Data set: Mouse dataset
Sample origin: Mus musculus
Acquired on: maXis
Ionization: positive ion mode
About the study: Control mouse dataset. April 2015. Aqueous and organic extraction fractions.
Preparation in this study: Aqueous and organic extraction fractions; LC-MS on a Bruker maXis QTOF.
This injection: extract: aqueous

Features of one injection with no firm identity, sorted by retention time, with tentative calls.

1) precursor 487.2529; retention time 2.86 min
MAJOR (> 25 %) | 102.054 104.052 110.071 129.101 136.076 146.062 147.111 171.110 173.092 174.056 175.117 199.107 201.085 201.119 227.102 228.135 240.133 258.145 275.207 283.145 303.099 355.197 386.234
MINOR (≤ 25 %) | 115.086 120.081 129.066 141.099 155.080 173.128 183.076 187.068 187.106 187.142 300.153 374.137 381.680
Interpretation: Fragments with one fitting formula: 115.086 C5H11N2O+, 102.054 C4H8NO2+. No formula scored well. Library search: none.

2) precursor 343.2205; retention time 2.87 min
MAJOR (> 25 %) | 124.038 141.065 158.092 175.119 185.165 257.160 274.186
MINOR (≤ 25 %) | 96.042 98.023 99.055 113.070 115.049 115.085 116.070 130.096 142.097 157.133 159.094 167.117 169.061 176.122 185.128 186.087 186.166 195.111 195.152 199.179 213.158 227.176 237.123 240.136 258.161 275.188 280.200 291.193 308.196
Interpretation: Fragments with one fitting formula: 157.133 C8H17N2O+, 141.065 C6H9N2O2+, 116.070 C5H10NO2+, 115.085 C5H11N2O+, 115.049 C4H7N2O2+, 113.070 C5H9N2O+, 99.055 C4H7N2O+, 98.023 C4H4NO2+. No formula scored well. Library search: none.

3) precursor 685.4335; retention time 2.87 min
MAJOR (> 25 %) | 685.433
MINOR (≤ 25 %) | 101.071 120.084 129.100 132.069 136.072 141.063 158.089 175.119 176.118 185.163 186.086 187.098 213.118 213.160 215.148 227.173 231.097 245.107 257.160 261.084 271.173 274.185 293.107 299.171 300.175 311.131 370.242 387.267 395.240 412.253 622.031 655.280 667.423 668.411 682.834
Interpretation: Tentative composition C30H57N10O8+.
Assigned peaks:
- m/z 685.433 C30H57N10O8+ precursor
- m/z 667.423 C30H55N10O7+ loss of H2O
- m/z 412.253 C19H34N5O5+
- m/z 274.185 C11H24N5O3+
- m/z 257.160 C11H21N4O3+
- m/z 213.160 C11H21N2O2+
- m/z 213.118 C5H17N4O5+
- m/z 186.086 C7H12N3O3+
- m/z 176.118 C10H14N3+
- m/z 175.119 C6H15N4O2+
- m/z 101.071 C4H9N2O+
Structure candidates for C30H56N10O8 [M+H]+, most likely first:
- CCC(C)C(NC(=O)C(NC(=O)C(C)NC(=O)C(N)CCC(N)=O)C(C)C)C(=O)NC(C(=O)NC(CCCNC(=N)N)C(=O)O)C(C)C (in silico): 12%
- not listed: 88%

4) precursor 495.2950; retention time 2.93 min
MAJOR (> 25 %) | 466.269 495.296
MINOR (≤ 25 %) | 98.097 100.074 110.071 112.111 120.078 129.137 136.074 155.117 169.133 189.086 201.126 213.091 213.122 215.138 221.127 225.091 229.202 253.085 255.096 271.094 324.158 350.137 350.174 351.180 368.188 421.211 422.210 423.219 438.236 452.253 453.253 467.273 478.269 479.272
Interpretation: Ion C28H39N4O4+, likely [M+H]+ of C28H38N4O4; structure open. Likely class: Macrolactams.
Assigned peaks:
- m/z 495.296 C28H39N4O4+ precursor
- m/z 478.269 C28H36N3O4+ loss of NH3
- m/z 466.269 C27H36N3O4+ loss of CH3N
- m/z 452.253 C26H34N3O4+ loss of C2H5N
- m/z 438.236 C25H32N3O4+ loss of C3H7N
- m/z 421.211 C25H29N2O4+ loss of C3H10N2
- m/z 350.174 C22H24NO3+ loss of C6H15N3O
- m/z 350.137 C21H20NO4+ loss of C7H19N3
- m/z 324.158 C20H22NO3+ loss of C8H17N3O
- m/z 253.085 C16H13O3+
- m/z 229.202 C11H25N4O+
- m/z 225.091 C15H13O2+
- m/z 221.127 C12H17N2O2+
- m/z 215.138 C10H19N2O3+
- m/z 213.122 C10H17N2O3+
- m/z 213.091 C14H13O2+
- m/z 201.126 C14H17O+
- m/z 189.086 C7H13N2O4+
- m/z 169.133 C9H17N2O+
- m/z 155.117 C8H15N2O+
- m/z 129.137 C7H17N2+
- m/z 112.111 C7H14N+
- m/z 110.071 C5H8N3+
- m/z 98.097 C6H12N+
Structure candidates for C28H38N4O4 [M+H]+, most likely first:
- O=C1CC2NCCCNCCCCN(CCCN1)C(=O)CCc1ccc(O)c(c1)Oc1ccc2cc1 (in silico): 17%
- not listed: 83%

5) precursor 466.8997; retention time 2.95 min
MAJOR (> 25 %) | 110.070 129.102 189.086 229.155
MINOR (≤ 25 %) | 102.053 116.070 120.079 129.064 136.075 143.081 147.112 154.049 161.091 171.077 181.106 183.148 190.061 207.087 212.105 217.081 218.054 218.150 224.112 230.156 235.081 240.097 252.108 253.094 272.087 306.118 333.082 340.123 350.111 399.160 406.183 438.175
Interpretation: Fragments with one fitting formula: 161.091 C6H13N2O3+, 147.112 C6H15N2O2+, 143.081 C6H11N2O2+, 116.070 C5H10NO2+, 110.070 C5H8N3+. Possible markers: 110.070 (histidine immonium). No formula scored well. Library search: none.

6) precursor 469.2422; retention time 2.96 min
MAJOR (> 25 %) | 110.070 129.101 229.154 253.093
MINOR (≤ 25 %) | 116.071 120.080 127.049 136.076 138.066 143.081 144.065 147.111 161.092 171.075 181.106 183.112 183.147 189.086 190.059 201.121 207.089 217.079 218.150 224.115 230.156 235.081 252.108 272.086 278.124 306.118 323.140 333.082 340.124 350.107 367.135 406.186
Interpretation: Fragments with one fitting formula: 147.111 C6H15N2O2+, 144.065 C6H10NO3+, 136.076 C8H10NO+, 116.071 C5H10NO2+, 110.070 C5H8N3+. Possible markers: 110.070 (histidine immonium). No formula scored well. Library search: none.

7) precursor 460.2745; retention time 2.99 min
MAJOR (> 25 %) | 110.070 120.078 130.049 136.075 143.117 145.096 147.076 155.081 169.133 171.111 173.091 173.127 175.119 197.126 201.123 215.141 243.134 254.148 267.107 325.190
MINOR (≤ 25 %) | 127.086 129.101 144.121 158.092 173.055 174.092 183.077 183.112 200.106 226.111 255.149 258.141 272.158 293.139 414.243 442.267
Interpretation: Fragments with one fitting formula: 173.091 C7H13N2O3+, 173.055 C6H9N2O4+, 169.133 C9H17N2O+, 145.096 C6H13N2O2+, 130.049 C5H8NO3+. No formula scored well. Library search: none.

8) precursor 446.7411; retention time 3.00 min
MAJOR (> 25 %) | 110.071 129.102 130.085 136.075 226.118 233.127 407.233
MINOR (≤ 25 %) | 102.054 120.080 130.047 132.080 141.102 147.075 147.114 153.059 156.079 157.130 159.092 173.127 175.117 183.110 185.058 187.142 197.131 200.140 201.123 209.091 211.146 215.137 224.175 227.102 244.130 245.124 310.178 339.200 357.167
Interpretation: Fragments with one fitting formula: 147.075 C5H11N2O3+, 141.102 C7H13N2O+, 132.080 C9H10N+, 102.054 C4H8NO2+. No formula scored well. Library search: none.

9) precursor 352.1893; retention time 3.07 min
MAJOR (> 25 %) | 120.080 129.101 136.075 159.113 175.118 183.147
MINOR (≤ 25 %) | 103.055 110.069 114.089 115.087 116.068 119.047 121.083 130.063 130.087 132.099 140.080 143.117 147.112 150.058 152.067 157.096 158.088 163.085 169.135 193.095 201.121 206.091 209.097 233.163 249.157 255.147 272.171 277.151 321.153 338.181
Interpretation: Fragments with one fitting formula: 147.112 C6H15N2O2+, 130.087 C6H12NO2+, 115.087 C5H11N2O+, 103.055 C8H7+. No formula scored well. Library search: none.

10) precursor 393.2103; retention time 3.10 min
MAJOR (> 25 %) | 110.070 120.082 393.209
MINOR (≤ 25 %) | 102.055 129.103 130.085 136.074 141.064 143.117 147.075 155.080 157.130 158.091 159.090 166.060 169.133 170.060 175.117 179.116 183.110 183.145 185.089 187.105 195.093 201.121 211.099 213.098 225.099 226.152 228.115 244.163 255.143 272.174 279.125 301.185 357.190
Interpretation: Neutral losses: 2 H2O to 357.190. Fragments with one fitting formula: 159.090 C10H11N2+, 158.091 C6H12N3O2+, 147.075 C5H11N2O3+, 102.055 C4H8NO2+. Possible markers: 159.090 (tryptophan immonium). No formula scored well. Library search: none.

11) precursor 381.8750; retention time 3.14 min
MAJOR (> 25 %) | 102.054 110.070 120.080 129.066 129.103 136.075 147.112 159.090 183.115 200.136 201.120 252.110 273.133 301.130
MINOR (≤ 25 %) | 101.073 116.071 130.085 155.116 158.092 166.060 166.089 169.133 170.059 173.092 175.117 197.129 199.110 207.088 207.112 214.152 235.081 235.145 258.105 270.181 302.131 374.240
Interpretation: Fragments with one fitting formula: 169.133 C9H17N2O+, 116.071 C5H10NO2+, 110.070 C5H8N3+, 102.054 C4H8NO2+. Possible markers: 110.070 (histidine immonium). No formula scored well. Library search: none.

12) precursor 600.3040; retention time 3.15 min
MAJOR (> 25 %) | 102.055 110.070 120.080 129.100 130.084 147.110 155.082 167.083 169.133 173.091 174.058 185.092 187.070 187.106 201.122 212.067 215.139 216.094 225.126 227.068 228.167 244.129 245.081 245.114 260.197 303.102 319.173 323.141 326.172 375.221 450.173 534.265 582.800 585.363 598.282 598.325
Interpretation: Fragments with one fitting formula: 169.133 C9H17N2O+, 110.070 C5H8N3+, 102.055 C4H8NO2+. Possible markers: 110.070 (histidine immonium). No formula scored well. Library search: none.

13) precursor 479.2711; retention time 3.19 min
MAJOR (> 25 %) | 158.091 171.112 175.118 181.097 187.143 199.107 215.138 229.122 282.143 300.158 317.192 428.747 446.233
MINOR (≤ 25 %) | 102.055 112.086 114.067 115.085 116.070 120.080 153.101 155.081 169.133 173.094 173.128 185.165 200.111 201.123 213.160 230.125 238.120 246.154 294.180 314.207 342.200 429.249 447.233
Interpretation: Fragments with one fitting formula: 158.091 C6H12N3O2+, 116.070 C5H10NO2+, 115.085 C5H11N2O+, 112.086 C5H10N3+, 102.055 C4H8NO2+. No formula scored well. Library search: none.

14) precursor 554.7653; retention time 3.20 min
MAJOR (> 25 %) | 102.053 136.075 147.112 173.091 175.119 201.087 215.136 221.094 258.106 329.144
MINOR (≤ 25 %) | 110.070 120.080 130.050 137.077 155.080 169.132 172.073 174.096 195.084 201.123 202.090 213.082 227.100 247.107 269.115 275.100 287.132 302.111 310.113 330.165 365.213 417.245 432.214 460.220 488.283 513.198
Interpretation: Fragments with one fitting formula: 130.050 C5H8NO3+. No formula scored well. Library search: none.

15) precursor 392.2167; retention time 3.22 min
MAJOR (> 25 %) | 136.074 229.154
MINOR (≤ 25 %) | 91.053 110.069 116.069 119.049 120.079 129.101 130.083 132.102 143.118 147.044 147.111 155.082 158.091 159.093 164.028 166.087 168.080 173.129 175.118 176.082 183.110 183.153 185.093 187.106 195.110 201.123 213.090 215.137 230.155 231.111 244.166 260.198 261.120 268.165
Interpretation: Ion C20H30N3O5+, likely [M+H]+ of C20H29N3O5; structure open.
Assigned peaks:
- m/z 268.165 C13H22N3O3+ loss of C7H8O2
- m/z 231.111 C13H15N2O2+ loss of C7H15NO3
- m/z 229.154 C11H21N2O3+ loss of C9H9NO2
- m/z 215.137 C10H19N2O3+ loss of C10H11NO2
- m/z 213.090 C14H13O2+ loss of C6H17N3O3
- m/z 201.123 C9H17N2O3+ loss of C11H13NO2
- m/z 173.129 C8H17N2O2+
- m/z 168.080 C12H10N+
- m/z 158.091 C6H12N3O2+
- m/z 147.044 C9H7O2+
- m/z 136.074 C8H10NO+
- m/z 132.102 C6H14NO2+
- m/z 119.049 C8H7O+
- m/z 116.069 C5H10NO2+
- m/z 91.053 C7H7+
Structure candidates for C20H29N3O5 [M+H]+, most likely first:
- Tyr-Pro-Ile, CCC(C)C(NC(=O)C1CCCN1C(=O)C(N)Cc1ccc(O)cc1)C(=O)O: 34%
- Tyr-Pro-Leu, CC(C)CC(NC(=O)C1CCCN1C(=O)C(N)Cc1ccc(O)cc1)C(=O)O: 11%
- Tyr-Leu-Pro, CC(C)CC(NC(=O)C(N)Cc1ccc(O)cc1)C(=O)N1CCCC1C(=O)O: 6%
- Tyr-Ile-Pro, CCC(C)C(NC(=O)C(N)Cc1ccc(O)cc1)C(=O)N1CCCC1C(=O)O: 5%
- not listed: 44%

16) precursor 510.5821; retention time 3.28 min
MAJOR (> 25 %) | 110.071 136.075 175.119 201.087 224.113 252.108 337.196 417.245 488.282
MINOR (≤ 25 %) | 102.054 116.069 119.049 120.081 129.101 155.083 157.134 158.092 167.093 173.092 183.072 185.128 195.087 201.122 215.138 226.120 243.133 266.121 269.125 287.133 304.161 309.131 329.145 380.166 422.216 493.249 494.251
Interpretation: Fragments with one fitting formula: 157.134 C8H17N2O+, 116.069 C5H10NO2+, 102.054 C4H8NO2+. No formula scored well. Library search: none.
